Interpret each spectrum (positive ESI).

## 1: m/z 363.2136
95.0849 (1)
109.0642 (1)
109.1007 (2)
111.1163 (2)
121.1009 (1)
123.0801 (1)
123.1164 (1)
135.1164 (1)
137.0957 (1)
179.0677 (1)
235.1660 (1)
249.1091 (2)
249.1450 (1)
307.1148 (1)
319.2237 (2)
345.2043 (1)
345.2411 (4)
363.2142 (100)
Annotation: Tentative composition C19H32NaO5+. Confidence 0.57. Retention time: 8.7 min.
Annotated peaks: 363.2142 C19H32NaO5+ (precursor); 319.2237 C18H32NaO3+ loss of CO2; 249.1450 C13H22NaO3+; 249.1091 C12H18NaO4+; 235.1660 C13H24NaO2+; 179.0677 C8H12NaO3+; 137.0957 C9H13O+; 135.1164 C10H15+; 123.1164 C9H15+; 123.0801 C8H11O+; 121.1009 C9H13+; 111.1163 C8H15+; 109.1007 C8H13+; 109.0642 C7H9O+; 95.0849 C7H11+

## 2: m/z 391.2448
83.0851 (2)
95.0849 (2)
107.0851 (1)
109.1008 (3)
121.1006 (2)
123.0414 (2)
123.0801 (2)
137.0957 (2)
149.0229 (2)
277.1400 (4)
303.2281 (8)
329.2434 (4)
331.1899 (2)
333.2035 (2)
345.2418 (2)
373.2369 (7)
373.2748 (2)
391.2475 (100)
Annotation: By mass alone: 137.0957 C9H13O+, 123.0801 C8H11O+, 121.1006 C9H13+, 109.1008 C8H13+, 107.0851 C8H11+, 95.0849 C7H11+, 83.0851 C6H11+. Formula: undetermined. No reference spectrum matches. Retention time: 8.7 min.

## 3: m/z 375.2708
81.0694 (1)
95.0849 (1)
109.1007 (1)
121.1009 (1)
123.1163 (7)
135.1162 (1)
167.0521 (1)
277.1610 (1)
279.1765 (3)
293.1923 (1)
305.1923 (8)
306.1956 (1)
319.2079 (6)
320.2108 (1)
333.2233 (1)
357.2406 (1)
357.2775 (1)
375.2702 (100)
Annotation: Precursor loses C4H8 to 319.2079. By mass alone: 135.1162 C10H15+, 123.1163 C9H15+, 121.1009 C9H13+, 109.1007 C8H13+, 95.0849 C7H11+, 81.0694 C6H9+. Tentative formulas, best first: C24H39OS+ 0.15. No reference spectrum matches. Retention time: 8.7 min.

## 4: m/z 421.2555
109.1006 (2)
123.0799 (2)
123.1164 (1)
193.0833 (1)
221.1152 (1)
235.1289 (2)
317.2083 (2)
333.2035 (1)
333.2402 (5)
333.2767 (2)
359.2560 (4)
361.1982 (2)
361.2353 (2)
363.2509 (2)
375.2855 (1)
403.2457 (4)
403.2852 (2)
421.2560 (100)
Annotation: Likely formula C22H38O6 ([M+Na]+, ion C22H38NaO6+). Confidence 0.82. Retention time: 8.7 min.
Annotated peaks: 421.2560 C22H38NaO6+ (precursor); 363.2509 C22H35O4+ loss of H3NaO2; 361.2353 C22H33O4+ loss of H5NaO2; 361.1982 C19H30NaO5+ loss of C3H8O; 333.2402 C21H33O3+ loss of CH5NaO3; 333.2035 C20H29O4+ loss of C2H9NaO2; 317.2083 C18H30NaO3+; 235.1289 C12H20NaO3+; 193.0833 C9H14NaO3+; 123.1164 C9H15+; 123.0799 C8H11O+; 109.1006 C8H13+

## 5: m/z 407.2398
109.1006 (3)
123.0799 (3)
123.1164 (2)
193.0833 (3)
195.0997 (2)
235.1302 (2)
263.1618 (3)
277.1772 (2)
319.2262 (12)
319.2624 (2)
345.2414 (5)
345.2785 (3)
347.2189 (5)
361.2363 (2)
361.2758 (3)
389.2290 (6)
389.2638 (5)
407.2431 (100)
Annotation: Precursor loses H2O to 389.2290, C2H4O2 to 347.2189. By mass alone: 123.1164 C9H15+, 123.0799 C8H11O+, 109.1006 C8H13+. Tentative formulas, best first: C21H36NaO6+ 0.18. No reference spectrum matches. Retention time: 8.8 min.

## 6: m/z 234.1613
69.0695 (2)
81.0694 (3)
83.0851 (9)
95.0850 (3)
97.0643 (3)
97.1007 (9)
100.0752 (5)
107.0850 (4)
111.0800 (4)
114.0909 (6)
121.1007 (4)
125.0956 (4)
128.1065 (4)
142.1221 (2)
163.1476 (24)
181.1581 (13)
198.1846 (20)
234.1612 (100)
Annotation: Tentative composition C12H25ClNO+. Confidence 0.79. Retention time: 8.8 min.
Annotated peaks: 234.1612 C12H25ClNO+ (precursor); 198.1846 C12H24NO+ loss of HCl; 142.1221 C8H16NO+ loss of C4H9Cl; 128.1065 C7H14NO+; 125.0956 C8H13O+; 121.1007 C9H13+; 114.0909 C6H12NO+; 111.0800 C7H11O+; 107.0850 C8H11+; 100.0752 C5H10NO+; 97.1007 C7H13+; 97.0643 C6H9O+; 95.0850 C7H11+; 83.0851 C6H11+; 81.0694 C6H9+; 69.0695 C5H9+

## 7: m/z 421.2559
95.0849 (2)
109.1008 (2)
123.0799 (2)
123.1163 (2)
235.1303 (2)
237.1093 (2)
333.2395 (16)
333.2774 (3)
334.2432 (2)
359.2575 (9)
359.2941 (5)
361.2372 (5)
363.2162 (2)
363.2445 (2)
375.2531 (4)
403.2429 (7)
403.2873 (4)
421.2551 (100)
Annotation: Likely formula C22H38O6 ([M+Na]+, ion C22H38NaO6+). Confidence 0.79. Retention time: 8.8 min.
Annotated peaks: 421.2551 C22H38NaO6+ (precursor); 403.2429 C22H36NaO5+ loss of H2O; 333.2395 C19H34NaO3+ loss of C3H4O3; 237.1093 C11H18NaO4+; 235.1303 C12H20NaO3+; 123.1163 C9H15+; 123.0799 C8H11O+; 109.1008 C8H13+; 95.0849 C7H11+

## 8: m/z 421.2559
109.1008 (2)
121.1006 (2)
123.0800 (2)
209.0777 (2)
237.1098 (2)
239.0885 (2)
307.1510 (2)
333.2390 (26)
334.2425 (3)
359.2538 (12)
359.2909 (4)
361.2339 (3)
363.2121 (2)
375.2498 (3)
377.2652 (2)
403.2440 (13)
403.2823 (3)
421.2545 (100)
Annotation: Likely formula C22H38O6 ([M+Na]+, ion C22H38NaO6+). This scan alone may not settle the call. Confidence 0.71. Retention time: 8.9 min.
Annotated peaks: 421.2545 C22H38NaO6+ (precursor); 403.2440 C22H36NaO5+ loss of H2O; 377.2652 C21H38NaO4+ loss of CO2; 375.2498 C21H36NaO4+ loss of CH2O2; 363.2121 C19H32NaO5+ loss of C3H6O; 361.2339 C20H34NaO4+ loss of C2H4O2; 359.2538 C21H36NaO3+ loss of CH2O3; 333.2390 C19H34NaO3+ loss of C3H4O3; 307.1510 C15H24NaO5+; 239.0885 C10H16NaO5+; 209.0777 C9H14NaO4+; 123.0800 C8H11O+; 121.1006 C9H13+; 109.1008 C8H13+

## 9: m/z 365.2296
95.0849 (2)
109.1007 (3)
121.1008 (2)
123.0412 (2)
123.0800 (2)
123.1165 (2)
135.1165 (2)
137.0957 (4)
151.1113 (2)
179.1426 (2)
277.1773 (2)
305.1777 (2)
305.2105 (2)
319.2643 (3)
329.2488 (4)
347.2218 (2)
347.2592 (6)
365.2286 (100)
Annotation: By mass alone: 151.1113 C10H15O+, 137.0957 C9H13O+, 135.1165 C10H15+, 123.1165 C9H15+, 123.0800 C8H11O+, 121.1008 C9H13+, 109.1007 C8H13+, 95.0849 C7H11+. Formula: undetermined. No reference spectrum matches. Retention time: 9.0 min.

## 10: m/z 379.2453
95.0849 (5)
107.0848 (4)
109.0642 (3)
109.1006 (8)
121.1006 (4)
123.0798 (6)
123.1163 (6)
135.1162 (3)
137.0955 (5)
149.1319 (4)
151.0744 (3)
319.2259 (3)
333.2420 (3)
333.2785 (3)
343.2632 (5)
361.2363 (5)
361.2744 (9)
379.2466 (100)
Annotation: By mass alone: 149.1319 C11H17+, 137.0955 C9H13O+, 135.1162 C10H15+, 123.1163 C9H15+, 123.0798 C8H11O+, 121.1006 C9H13+, 109.1006 C8H13+, 109.0642 C7H9O+, 107.0848 C8H11+, 95.0849 C7H11+. Formula: undetermined. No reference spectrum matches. Retention time: 9.1 min.

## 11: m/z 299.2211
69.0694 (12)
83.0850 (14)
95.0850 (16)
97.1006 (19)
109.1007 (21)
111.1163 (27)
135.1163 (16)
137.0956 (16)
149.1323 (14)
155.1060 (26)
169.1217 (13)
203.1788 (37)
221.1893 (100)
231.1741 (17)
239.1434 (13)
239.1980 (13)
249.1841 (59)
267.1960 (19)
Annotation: Tentatively the lipid FA 16:2;O2 methyl ester (C17H30O4, [M+H]+). Confidence 0.53. Retention time: 9.3 min.
Annotated peaks: 249.1841 C16H25O2+ loss of CH6O2; 231.1741 C16H23O+ loss of CH8O3; 221.1893 C15H25O+ loss of C2H6O3; 203.1788 C15H23+ loss of C2H8O4; 169.1217 C10H17O2+; 155.1060 C9H15O2+; 149.1323 C11H17+; 137.0956 C9H13O+; 135.1163 C10H15+; 111.1163 C8H15+; 109.1007 C8H13+; 97.1006 C7H13+; 95.0850 C7H11+; 83.0850 C6H11+; 69.0694 C5H9+

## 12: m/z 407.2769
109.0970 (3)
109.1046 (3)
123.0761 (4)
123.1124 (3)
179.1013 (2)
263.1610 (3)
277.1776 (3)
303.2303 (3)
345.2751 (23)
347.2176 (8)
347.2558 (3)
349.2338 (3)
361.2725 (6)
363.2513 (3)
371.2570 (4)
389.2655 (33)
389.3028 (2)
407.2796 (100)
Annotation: Precursor loses H2O to 389.2655, C2H4O2 to 347.2558. Tentative formulas, best first: C23H36N4NaO+ 0.09. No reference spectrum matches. Retention time: 9.4 min.

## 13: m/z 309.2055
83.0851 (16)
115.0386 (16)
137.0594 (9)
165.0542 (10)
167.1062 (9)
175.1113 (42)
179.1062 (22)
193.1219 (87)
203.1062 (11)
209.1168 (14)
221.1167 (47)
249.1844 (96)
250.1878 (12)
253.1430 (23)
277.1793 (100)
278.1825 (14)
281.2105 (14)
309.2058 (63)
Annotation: Likely formula C18H28O4 ([M+H]+, ion C18H29O4+). Confidence 0.75. Retention time: 9.4 min.
Annotated peaks: 309.2058 C18H29O4+ (precursor); 281.2105 C17H29O3+ loss of CO; 277.1793 C17H25O3+ loss of CH4O; 253.1430 C14H21O4+ loss of C4H8; 249.1844 C16H25O2+ loss of C2H4O2; 221.1167 C13H17O3+ loss of C5H12O; 209.1168 C12H17O3+; 193.1219 C12H17O2+; 179.1062 C11H15O2+; 175.1113 C12H15O+; 167.1062 C10H15O2+; 165.0542 C9H9O3+; 137.0594 C8H9O2+; 115.0386 C5H7O3+; 83.0851 C6H11+

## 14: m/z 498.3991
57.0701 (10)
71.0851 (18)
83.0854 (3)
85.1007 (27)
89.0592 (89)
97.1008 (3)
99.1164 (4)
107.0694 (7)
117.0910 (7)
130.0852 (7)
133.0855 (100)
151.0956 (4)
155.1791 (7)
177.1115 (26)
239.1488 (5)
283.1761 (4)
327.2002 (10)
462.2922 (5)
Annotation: [M+NH4]+ of C25H52O8; a weak lead is CCCCCCCCCCCOCCOCCOCCOCCOCCOCCOCCO or something close to it. Likely class: Organooxygen compounds. Confidence 0.53. Retention time: 9.7 min.
Possible structures for C25H52O8 [M+NH4]+ (probability): CCCCCCCCCCCOCCOCCOCCOCCOCCOCCOCCO (0.53); not listed (0.47)
Annotated peaks: 327.2002 C14H31O8+; 239.1488 C10H23O6+; 177.1115 C8H17O4+; 155.1791 C11H23+; 133.0855 C6H13O3+; 117.0910 C6H13O2+; 107.0694 C4H11O3+; 99.1164 C7H15+; 89.0592 C4H9O2+; 85.1007 C6H13+; 71.0851 C5H11+; 57.0701 C4H9+

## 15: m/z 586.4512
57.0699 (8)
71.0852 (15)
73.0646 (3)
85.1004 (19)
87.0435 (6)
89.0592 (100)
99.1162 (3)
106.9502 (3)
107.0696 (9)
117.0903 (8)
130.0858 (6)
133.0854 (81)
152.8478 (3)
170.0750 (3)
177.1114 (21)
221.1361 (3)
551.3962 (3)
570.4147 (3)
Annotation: [M+NH4]+ of C29H60O10; a weak lead is CCCCCCCCCCCOCCOCCOCCOCCOCCOCCOCCOCCOCCO or something close to it. Likely class: Organooxygen compounds. Confidence 0.52. Retention time: 9.8 min.
Possible structures for C29H60O10 [M+NH4]+ (probability): CCCCCCCCCCCOCCOCCOCCOCCOCCOCCOCCOCCOCCO (0.52); not listed (0.48)
Annotated peaks: 177.1114 C8H17O4+; 133.0854 C6H13O3+; 117.0903 C6H13O2+; 107.0696 C4H11O3+; 89.0592 C4H9O2+; 87.0435 C4H7O2+; 85.1004 C6H13+; 71.0852 C5H11+; 57.0699 C4H9+

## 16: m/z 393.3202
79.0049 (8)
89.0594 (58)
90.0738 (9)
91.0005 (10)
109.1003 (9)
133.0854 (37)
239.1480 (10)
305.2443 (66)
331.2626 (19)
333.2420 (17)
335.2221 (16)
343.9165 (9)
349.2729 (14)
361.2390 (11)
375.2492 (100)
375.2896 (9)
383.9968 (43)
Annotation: Ion formula C21H45O6+; adduct and structure open. This scan alone may not settle the call. Retention time: 9.9 min.

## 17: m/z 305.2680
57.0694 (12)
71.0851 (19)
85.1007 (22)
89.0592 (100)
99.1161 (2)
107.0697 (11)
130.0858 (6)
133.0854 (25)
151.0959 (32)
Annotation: Likely 2-[2-(2-undecoxyethoxy)ethoxy]ethanol, CCCCCCCCCCCOCCOCCOCCO or a close isomer (C17H36O4, [M+H]+). Likely class: Organooxygen compounds. Confidence 0.71. Retention time: 9.9 min.
Possible structures for C17H36O4 [M+H]+ (probability): 2-[2-(2-undecoxyethoxy)ethoxy]ethanol, CCCCCCCCCCCOCCOCCOCCO (0.71); 2-[2-[2-(2-methyldecoxy)ethoxy]ethoxy]ethanol, CCCCCCCCC(C)COCCOCCOCCO (0.04); not listed (0.25)
Annotated peaks: 151.0959 C6H15O4+; 107.0697 C4H11O3+; 85.1007 C6H13+; 71.0851 C5H11+; 57.0694 C4H9+

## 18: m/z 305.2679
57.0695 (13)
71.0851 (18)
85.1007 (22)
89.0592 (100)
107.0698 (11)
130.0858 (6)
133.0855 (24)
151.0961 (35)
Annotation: Likely 2-[2-(2-undecoxyethoxy)ethoxy]ethanol, CCCCCCCCCCCOCCOCCOCCO or a close isomer (C17H36O4, [M+H]+). Likely class: Organooxygen compounds. Confidence 0.71. Retention time: 9.9 min.
Possible structures for C17H36O4 [M+H]+ (probability): 2-[2-(2-undecoxyethoxy)ethoxy]ethanol, CCCCCCCCCCCOCCOCCOCCO (0.71); 2-[2-[2-(2-methyldecoxy)ethoxy]ethoxy]ethanol, CCCCCCCCC(C)COCCOCCOCCO (0.04); not listed (0.25)
Annotated peaks: 151.0961 C6H15O4+; 107.0698 C4H11O3+; 85.1007 C6H13+; 71.0851 C5H11+; 57.0695 C4H9+

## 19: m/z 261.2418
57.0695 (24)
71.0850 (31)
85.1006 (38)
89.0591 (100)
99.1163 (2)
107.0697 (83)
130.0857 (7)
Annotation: Likely 2-(2-undecoxyethoxy)ethanol, CCCCCCCCCCCOCCOCCO or a close isomer (C15H32O3, [M+H]+). Likely class: Organooxygen compounds. Confidence 0.74. Retention time: 9.9 min.
Possible structures for C15H32O3 [M+H]+ (probability): 2-(2-undecoxyethoxy)ethanol, CCCCCCCCCCCOCCOCCO (0.74); not listed (0.26)
Annotated peaks: 107.0697 C4H11O3+; 85.1006 C6H13+; 71.0850 C5H11+; 57.0695 C4H9+

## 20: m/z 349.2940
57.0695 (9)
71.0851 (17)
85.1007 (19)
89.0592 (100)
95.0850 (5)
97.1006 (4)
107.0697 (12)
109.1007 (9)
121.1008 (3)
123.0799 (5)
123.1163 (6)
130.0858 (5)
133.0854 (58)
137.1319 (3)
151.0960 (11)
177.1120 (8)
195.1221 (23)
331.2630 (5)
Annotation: [M+H]+ of C19H40O5; a weak lead is 2-[2-[2-(2-undecoxyethoxy)ethoxy]ethoxy]ethanol, CCCCCCCCCCCOCCOCCOCCOCCO or something close to it. Confidence 0.53. Retention time: 10.0 min.
Possible structures for C19H40O5 [M+H]+ (probability): 2-[2-[2-(2-undecoxyethoxy)ethoxy]ethoxy]ethanol, CCCCCCCCCCCOCCOCCOCCOCCO (0.40); not listed (0.60)
Annotated peaks: 195.1221 C8H19O5+; 151.0960 C6H15O4+; 123.1163 C9H15+; 123.0799 C8H11O+; 109.1007 C8H13+; 107.0697 C4H11O3+; 97.1006 C7H13+; 95.0850 C7H11+; 85.1007 C6H13+; 71.0851 C5H11+; 57.0695 C4H9+

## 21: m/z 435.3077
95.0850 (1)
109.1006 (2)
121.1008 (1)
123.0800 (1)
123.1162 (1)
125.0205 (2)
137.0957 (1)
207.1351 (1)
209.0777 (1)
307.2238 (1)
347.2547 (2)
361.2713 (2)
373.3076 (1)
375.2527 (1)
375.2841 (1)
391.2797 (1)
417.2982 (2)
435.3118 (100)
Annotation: By mass alone: 137.0957 C9H13O+, 123.1162 C9H15+, 123.0800 C8H11O+, 121.1008 C9H13+, 109.1006 C8H13+, 95.0850 C7H11+. Formula: undetermined. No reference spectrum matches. Retention time: 10.1 min.

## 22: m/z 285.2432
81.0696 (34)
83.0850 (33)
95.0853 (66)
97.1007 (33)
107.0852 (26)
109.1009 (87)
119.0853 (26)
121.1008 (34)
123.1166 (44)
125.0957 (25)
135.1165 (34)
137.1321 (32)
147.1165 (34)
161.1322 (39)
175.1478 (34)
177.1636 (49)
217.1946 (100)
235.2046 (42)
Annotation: Ion formula C17H33O3+; adduct and structure open. Confidence 1.00. Retention time: 10.1 min.
Annotated peaks: 235.2046 C16H27O+ loss of CH6O2; 217.1946 C16H25+ loss of CH8O3; 147.1165 C11H15+; 137.1321 C10H17+; 135.1165 C10H15+; 125.0957 C8H13O+; 123.1166 C9H15+; 121.1008 C9H13+; 119.0853 C9H11+; 109.1009 C8H13+; 107.0852 C8H11+; 97.1007 C7H13+; 95.0853 C7H11+; 83.0850 C6H11+; 81.0696 C6H9+

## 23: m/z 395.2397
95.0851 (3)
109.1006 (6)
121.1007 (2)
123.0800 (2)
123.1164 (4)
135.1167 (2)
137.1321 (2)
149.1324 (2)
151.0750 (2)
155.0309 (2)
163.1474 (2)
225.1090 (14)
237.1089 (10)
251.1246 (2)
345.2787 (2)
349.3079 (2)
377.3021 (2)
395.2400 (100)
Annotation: Tentative composition C20H36NaO6+. Confidence 0.59. Retention time: 10.3 min.
Annotated peaks: 395.2400 C20H36NaO6+ (precursor); 251.1246 C12H20NaO4+; 237.1089 C11H18NaO4+; 225.1090 C10H18NaO4+; 163.1474 C12H19+; 155.0309 C5H8NaO4+; 151.0750 C9H11O2+; 149.1324 C11H17+; 137.1321 C10H17+; 135.1167 C10H15+; 123.1164 C9H15+; 123.0800 C8H11O+; 121.1007 C9H13+; 109.1006 C8H13+; 95.0851 C7H11+

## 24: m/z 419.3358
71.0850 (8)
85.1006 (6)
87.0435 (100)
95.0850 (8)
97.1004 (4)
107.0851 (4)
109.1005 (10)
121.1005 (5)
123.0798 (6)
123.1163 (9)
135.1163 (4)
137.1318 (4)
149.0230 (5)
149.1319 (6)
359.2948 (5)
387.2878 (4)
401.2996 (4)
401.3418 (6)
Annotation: Likely formula C23H46O6 ([M+H]+, ion C23H47O6+). This scan alone may not settle the call. Confidence 0.81. Retention time: 10.7 min.
Possible structures for C23H46O6 [M+H]+ (probability): 2-[2-[2-(2-tridecoxyethoxy)ethoxy]ethoxy]ethyl acetate, CCCCCCCCCCCCCOCCOCCOCCOCCOC(C)=O (0.21); CCCCOCCOCCOCCOCCCC(=O)OCCC(C)CC(C)(C)C (0.03); not listed (0.76)
Annotated peaks: 149.1319 C11H17+; 135.1163 C10H15+; 123.1163 C9H15+; 123.0798 C8H11O+; 121.1005 C9H13+; 109.1005 C8H13+; 95.0850 C7H11+; 87.0435 C4H7O2+; 85.1006 C6H13+; 71.0850 C5H11+

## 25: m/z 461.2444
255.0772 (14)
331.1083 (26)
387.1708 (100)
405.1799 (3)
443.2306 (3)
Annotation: Tentative formulas, best first: C26H38O5P+ 0.76; C27H38ClO4+ 0.14. If right, neutral C26H37O5P, [M+H]+. Under C26H38O5P+: fragments: 387.1708 C22H28O4P+, 331.1083 C18H20O4P+, 255.0772 C12H16O4P+. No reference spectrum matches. Retention time: 10.9 min.

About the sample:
Source given for the study: environmental samples
Mass spectrometer: Q Exactive
Material: deep seawater dissolved organic matter
Setting: GOSHIP cruise, Pacific, deep water (>500 m)
Title: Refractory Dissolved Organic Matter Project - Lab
Keywords: dissolved organic matter
Repository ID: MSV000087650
